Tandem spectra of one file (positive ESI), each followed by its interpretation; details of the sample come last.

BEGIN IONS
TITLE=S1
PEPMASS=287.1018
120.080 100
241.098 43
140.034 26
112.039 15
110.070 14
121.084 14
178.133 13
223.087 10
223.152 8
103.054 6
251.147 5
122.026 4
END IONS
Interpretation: Neutral losses: CH2O2 + H2O to 223.087. Fragments with one fitting formula: 140.034 C6H6NO3+, 120.080 C8H10N+, 112.039 C5H6NO2+, 110.070 C5H8N3+, 103.054 C8H7+. Commonly read as 120.080 (phenylalanine immonium), though other structures fit. No confident formula. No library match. tR 8.5 min.

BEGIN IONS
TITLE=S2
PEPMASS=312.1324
185.070 100 C11H9N2O+
266.128 64 C16H16N3O+ (CH2O2 lost)
213.066 35 C12H9N2O2+ (C5H9NO lost)
167.062 31
186.072 17
248.117 15 C16H14N3+ (CH2O2 + H2O lost)
267.131 12
195.057 8
214.072 7
312.137 6 precursor
181.081 6
249.123 4
END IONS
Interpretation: Ion C17H18N3O3+, likely [M+H]+ of C17H17N3O3; structure open. A better scan would help confirm this. tR 8.6 min.
Chance of each structure for C17H17N3O3 [M+H]+: CC(C)C(NC(=O)c1cc2c(cn1)[nH]c1ccccc12)C(=O)O: 0.28; CC(C)C(NC(=O)c1nccc2c1[nH]c1ccccc12)C(=O)O (in silico): 0.08; none of these: 0.64

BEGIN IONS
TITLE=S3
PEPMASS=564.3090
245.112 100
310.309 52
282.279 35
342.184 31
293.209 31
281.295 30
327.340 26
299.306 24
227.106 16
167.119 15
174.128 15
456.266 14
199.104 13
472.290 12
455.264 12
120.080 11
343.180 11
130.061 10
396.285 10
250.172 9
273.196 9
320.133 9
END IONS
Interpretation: Fragments with one fitting formula: 174.128 C12H16N+, 120.080 C8H10N+. No confident formula. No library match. tR 8.6 min.

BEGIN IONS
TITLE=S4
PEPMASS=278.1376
120.081 100 C8H10N+
149.022 58 C8H5O3+
150.028 11
121.085 7
251.078 6
252.096 5
184.078 4
END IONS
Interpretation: Ion C15H20NO4+, likely [M+H]+ of C15H19NO4; structure open. Likely class: Carboxylic acids and derivatives. A better scan would help confirm this. tR 8.7 min.

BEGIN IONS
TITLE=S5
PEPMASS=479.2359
263.123 100 C10H19N2O6+
141.015 48
310.125 44 C13H21NNaO6+
385.233 33 C19H33N2O6+ (C3H3NaO2 lost)
432.239 26
123.117 18 C9H15+
264.125 16
188.141 15 C11H19NNa+
174.128 14 C12H16N+
265.103 13 C12H18NaO5+
479.241 12 precursor
477.265 9
311.131 9
433.235 8
386.237 6
287.210 5 C18H27N2O+
387.203 4
175.134 4
END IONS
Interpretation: Ion C22H36N2NaO8+, likely [M+Na]+ of C22H36N2O8; structure open. tR 8.7 min.

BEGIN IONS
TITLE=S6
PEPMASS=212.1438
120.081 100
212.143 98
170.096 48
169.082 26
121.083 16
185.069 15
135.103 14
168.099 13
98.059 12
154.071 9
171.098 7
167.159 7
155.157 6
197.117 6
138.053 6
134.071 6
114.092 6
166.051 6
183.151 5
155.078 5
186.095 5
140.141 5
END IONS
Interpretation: Fragments with one fitting formula: 170.096 C12H12N+, 120.081 C8H10N+. Commonly read as 120.081 (phenylalanine immonium), though other structures fit. No confident formula. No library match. tR 8.8 min.

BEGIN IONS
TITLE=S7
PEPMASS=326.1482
185.069 100 C11H9N2O+
280.143 44 C17H18N3O+ (CH2O2 lost)
213.066 38
167.060 18 C11H7N2+
281.148 10
186.074 8
326.149 6 precursor
214.072 5
END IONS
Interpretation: Ion C18H20N3O3+, likely [M+H]+ of C18H19N3O3; structure open. A better scan would help confirm this. tR 8.9 min.
Chance of each structure for C18H19N3O3 [M+H]+: CCC(C)C(NC(=O)c1cc2c(cn1)[nH]c1ccccc12)C(=O)O: 0.09; CCC(C)C(NC(=O)c1nccc2c1[nH]c1ccccc12)C(=O)O (in silico): 0.08; CC(C)CC(NC(=O)c1cc2c(cn1)[nH]c1ccccc12)C(=O)O: 0.04; none of these: 0.79

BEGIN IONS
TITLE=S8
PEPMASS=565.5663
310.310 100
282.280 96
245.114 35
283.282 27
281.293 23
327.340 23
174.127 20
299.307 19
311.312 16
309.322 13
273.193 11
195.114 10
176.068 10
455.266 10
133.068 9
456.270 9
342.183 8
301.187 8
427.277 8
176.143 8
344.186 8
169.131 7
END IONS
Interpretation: The ion is C36H73N2O2+. A better scan would help confirm this. tR 8.9 min.

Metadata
Organism: Cutibacterium acnes
Mass spectrometer: maXis
Run details: treatment: monoculture; medium: BHI liquid medium; method: C18 reversed phase, ESI positive, maXis Q-TOF; material: culture supernatant XAD16 extract; strain: KPA171202; setting: anaerobic culture
Project: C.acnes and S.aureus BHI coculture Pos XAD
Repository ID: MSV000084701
